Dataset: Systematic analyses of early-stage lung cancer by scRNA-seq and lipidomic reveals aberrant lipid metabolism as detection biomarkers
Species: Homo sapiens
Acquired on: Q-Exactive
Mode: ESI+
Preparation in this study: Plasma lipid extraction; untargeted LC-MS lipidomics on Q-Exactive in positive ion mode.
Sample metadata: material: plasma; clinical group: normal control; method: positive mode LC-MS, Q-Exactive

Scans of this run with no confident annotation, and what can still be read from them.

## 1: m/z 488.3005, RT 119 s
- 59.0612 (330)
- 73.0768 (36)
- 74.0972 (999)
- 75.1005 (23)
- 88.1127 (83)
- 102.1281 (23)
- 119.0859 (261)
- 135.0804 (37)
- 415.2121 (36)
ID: Tentatively glycocholic acid, CC(CCC(=O)NCC(=O)O)C1CCC2C3C(O)CC4CC(O)CCC4(C)C3CC(O)C12C or a related isomer (C26H43NO6, [M+Na]+). This ion alone may not settle the call.
Assigned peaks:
  119.0859 C9H11+
  88.1127 C5H14N+
  74.0972 C4H12N+

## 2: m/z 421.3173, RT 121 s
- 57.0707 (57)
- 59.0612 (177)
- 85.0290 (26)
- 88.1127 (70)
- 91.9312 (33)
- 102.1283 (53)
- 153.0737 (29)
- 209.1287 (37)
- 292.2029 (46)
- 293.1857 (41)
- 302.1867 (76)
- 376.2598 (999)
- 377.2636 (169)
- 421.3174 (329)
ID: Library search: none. Candidate ion formulas, none certain: C23H41N4O3+ (69% of fragment height). Mass differences fit C2H7N to 376.2598. Low-mass fragments fit 102.1283 C6H16N+, 88.1127 C5H14N+, 59.0612 C2H7N2+, 57.0707 C4H9+.

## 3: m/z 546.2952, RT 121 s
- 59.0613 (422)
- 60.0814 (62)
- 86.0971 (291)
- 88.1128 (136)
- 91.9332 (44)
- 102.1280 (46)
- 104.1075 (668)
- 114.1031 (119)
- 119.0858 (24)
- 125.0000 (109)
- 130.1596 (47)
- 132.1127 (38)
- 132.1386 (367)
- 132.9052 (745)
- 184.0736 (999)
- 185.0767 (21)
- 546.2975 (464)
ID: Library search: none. Formula: undetermined. Low-mass fragments fit 132.1386 C7H18NO+, 104.1075 C5H14NO+, 88.1128 C5H14N+, 86.0971 C5H12N+, 60.0814 C3H10N+, 59.0613 C2H7N2+. Possible markers: 104.1075 (choline).

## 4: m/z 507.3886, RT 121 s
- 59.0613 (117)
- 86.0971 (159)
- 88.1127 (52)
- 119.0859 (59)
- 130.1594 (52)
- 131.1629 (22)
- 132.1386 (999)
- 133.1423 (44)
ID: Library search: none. Formula: undetermined. Low-mass fragments fit 132.1386 C7H18NO+, 130.1594 C8H20N+, 119.0859 C9H11+, 88.1127 C5H14N+, 86.0971 C5H12N+, 59.0613 C2H7N2+. Possible markers: 86.0971 (leucine or isoleucine immonium).

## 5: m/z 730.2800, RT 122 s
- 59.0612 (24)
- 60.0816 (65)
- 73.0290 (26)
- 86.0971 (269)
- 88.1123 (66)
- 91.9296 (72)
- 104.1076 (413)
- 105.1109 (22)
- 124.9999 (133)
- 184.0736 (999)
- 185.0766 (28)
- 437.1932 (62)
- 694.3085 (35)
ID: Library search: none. Formula: undetermined. Low-mass fragments fit 104.1076 C5H14NO+, 88.1123 C5H14N+, 86.0971 C5H12N+, 60.0816 C3H10N+. Possible markers: 104.1076 (choline).

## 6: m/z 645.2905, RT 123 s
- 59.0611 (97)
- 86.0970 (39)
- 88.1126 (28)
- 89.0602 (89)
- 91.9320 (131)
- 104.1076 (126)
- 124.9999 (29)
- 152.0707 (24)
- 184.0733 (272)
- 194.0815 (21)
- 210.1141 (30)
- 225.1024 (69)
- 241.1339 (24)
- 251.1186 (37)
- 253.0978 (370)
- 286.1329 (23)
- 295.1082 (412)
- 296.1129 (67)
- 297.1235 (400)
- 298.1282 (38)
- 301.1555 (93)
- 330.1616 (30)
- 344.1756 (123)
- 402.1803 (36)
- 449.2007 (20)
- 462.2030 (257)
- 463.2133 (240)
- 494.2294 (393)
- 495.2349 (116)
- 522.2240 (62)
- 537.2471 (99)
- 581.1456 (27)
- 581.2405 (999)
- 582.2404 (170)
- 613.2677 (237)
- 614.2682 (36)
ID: C35H41N4O8+; most likely C35H40N4O8 as [M+H]+. No structure assigned.
Chance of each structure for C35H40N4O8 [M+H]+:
  0.19 C=CC1=C(C)C(=C(OC)c2[nH]c(C(OC)c3[nH]c(C=C4NC(=O)C(C)=C4C=C)c(C)c3CCC(=O)O)c(CCC(=O)O)c2C)NC1=O
  0.81 not listed
Assigned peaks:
  613.2677 C34H37N4O7+
  582.2404 C34H34N2O7+•
  581.2405 C33H33N4O6+
  537.2471 C31H37O8+
  522.2240 C28H32N3O7+
  494.2294 C27H32N3O6+
  462.2030 C26H28N3O5+
  344.1756 C22H22N3O+
  301.1555 C17H21N2O3+
  297.1235 C17H17N2O3+
  295.1082 C17H15N2O3+
  253.0978 C15H13N2O2+
  225.1024 C14H13N2O+
  104.1076 C5H14NO+
  59.0611 C2H7N2+

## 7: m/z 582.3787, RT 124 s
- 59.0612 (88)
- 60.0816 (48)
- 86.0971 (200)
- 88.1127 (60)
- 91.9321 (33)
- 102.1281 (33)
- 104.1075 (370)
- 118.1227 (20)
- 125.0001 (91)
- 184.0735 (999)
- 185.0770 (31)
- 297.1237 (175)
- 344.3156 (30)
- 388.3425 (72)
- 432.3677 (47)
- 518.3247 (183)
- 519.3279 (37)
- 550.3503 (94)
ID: A weak lead: PC 20:0;O, C28H56NO9P, [M+H]+.
Assigned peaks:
  550.3503 C27H53NO8P+
  518.3247 C26H49NO7P+
  432.3677 C24H50NO5+
  388.3425 C22H46NO4+
  297.1237 C14H19NO6+•
  125.0001 C2H6O4P+
  104.1075 C5H14NO+
  88.1127 C5H14N+
  86.0971 C5H12N+
  60.0816 C3H10N+

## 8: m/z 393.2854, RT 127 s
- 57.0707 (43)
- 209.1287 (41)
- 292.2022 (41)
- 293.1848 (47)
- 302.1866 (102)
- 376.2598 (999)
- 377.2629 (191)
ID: Tentatively CC(C)(C)C(=O)Nc1cc(NC(=O)C(C)(C)C)cc(NC(=O)C(C)(C)C)c1 (C21H33N3O3, [M+NH4]+). Likely class: Benzene and substituted derivatives.
Chance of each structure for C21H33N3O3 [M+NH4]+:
  0.67 CC(C)(C)C(=O)Nc1cc(NC(=O)C(C)(C)C)cc(NC(=O)C(C)(C)C)c1
  0.05 N-[3,5-bis(2-methylbutanoylamino)phenyl]-2-methylbutanamide, CCC(C)C(=O)Nc1cc(NC(=O)C(C)CC)cc(NC(=O)C(C)CC)c1
  0.28 not listed
Assigned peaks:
  376.2598 C21H34N3O3+
  292.2022 C16H26N3O2+
  209.1287 C11H17N2O2+
  57.0707 C4H9+

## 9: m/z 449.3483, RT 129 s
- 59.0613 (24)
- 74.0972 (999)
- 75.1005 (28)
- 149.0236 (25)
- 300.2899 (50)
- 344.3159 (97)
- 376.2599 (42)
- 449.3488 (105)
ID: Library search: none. Candidate ion formulas, none certain: C25H45N4O3+ (84% of fragment height). Low-mass fragments fit 74.0972 C4H12N+.

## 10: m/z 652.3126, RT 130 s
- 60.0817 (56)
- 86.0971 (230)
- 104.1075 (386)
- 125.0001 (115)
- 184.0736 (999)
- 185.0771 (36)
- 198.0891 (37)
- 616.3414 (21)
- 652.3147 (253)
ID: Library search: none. Formula: undetermined. Low-mass fragments fit 104.1075 C5H14NO+, 86.0971 C5H12N+, 60.0817 C3H10N+. Possible markers: 104.1075 (choline).

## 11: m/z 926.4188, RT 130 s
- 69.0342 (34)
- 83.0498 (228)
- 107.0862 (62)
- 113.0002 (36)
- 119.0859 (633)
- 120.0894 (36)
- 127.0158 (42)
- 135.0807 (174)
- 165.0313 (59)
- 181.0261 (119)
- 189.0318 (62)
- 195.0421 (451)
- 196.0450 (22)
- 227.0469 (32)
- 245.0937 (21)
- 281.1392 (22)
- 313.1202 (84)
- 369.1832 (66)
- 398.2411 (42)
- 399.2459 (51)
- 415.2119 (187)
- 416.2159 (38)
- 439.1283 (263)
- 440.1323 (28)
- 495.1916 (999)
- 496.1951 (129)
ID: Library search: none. Formula: undetermined. Low-mass fragments fit 119.0859 C9H11+, 107.0862 C8H11+.

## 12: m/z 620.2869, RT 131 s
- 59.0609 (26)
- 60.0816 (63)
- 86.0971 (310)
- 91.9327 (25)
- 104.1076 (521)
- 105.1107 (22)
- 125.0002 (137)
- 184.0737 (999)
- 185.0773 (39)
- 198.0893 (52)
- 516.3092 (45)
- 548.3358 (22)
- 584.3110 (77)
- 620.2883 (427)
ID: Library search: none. Formula: undetermined. Low-mass fragments fit 104.1076 C5H14NO+, 86.0971 C5H12N+, 60.0816 C3H10N+. Possible markers: 104.1076 (choline).

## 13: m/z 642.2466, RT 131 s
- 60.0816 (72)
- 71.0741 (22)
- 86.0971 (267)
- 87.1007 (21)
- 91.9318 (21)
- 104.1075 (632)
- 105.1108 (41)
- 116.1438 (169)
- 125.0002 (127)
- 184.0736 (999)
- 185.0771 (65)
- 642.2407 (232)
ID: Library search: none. Candidate ion formulas, none certain: C35H36N3O9+ (82% of fragment height). Low-mass fragments fit 116.1438 C7H18N+, 104.1075 C5H14NO+, 86.0971 C5H12N+, 60.0816 C3H10N+. Possible markers: 104.1075 (choline).

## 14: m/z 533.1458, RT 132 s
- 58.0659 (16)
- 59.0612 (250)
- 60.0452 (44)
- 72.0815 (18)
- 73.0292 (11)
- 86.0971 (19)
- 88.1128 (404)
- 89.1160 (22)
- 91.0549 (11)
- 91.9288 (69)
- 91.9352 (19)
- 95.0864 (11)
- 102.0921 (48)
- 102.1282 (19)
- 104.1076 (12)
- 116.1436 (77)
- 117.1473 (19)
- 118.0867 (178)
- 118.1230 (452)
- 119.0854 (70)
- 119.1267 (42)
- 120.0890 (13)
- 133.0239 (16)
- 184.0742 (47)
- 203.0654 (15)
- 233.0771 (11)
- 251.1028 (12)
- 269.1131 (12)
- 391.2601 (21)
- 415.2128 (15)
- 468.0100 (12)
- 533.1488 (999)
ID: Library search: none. Candidate ion formulas, none certain: C17H29N2O17+ (80% of fragment height). Low-mass fragments fit 119.0854 C9H11+, 118.1230 C6H16NO+, 118.0867 C5H12NO2+, 116.1436 C7H18N+, 88.1128 C5H14N+, 60.0452 C2H6NO+, 59.0612 C2H7N2+.

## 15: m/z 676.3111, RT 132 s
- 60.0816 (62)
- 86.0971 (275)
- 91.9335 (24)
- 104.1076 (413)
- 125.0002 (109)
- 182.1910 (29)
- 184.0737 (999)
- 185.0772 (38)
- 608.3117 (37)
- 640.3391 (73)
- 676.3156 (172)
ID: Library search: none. Formula: undetermined. Low-mass fragments fit 104.1076 C5H14NO+, 86.0971 C5H12N+, 60.0816 C3H10N+. Possible markers: 104.1076 (choline).

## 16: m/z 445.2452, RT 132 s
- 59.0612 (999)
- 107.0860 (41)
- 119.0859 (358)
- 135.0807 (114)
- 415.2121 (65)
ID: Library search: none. Candidate ion formulas, none certain: C23H33N4O5+ (96% of fragment height). Low-mass fragments fit 119.0859 C9H11+, 59.0612 C2H7N2+.
